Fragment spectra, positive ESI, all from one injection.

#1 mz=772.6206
184.0732 : 18% "C5H15NO4P+"
631.5662 : 43% "C41H75O4+"
772.6162 : 100% "precursor"
Annotation: Tentative composition C44H87NO7P+. This scan alone may not settle the call. (p = 0.78). Retention time: 450 s.

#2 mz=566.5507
196.2057 : 9% "C13H26N+"
208.2061 : 69% "C14H26N+"
226.2169 : 15% "C14H28NO+"
236.2375 : 13% "C16H30N+"
340.3584 : 4% "C22H46NO+"
518.5309 : 8% "C35H68NO+"
530.5312 : 24% "C36H68NO+"
548.5411 : 100% "C36H70NO2+"
566.5526 : 28% "precursor"
Annotation: Tentatively the lipid Cer 36:1;O2 (C36H71NO3, [M+H]+). (p = 0.62). Retention time: 451 s.

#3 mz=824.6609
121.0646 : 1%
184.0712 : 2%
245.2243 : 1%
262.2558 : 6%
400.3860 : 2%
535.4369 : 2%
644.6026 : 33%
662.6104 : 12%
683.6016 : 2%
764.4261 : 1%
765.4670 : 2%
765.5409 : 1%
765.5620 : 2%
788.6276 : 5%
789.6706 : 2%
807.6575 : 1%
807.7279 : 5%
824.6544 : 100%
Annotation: Tentative composition C48H90NO9+. Retention time: 458 s.

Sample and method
Organism or sample type: Aedes albopictus
Run details: material: eggs; time: 11 days post-oviposition; method: QTOF positive mode; treatment: long day photoperiod (16h light:8h dark), non-diapause
Title: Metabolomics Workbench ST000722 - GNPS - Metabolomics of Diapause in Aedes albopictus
Tags: Metabolomics Workbench, ST000722, MS analysis
Accession: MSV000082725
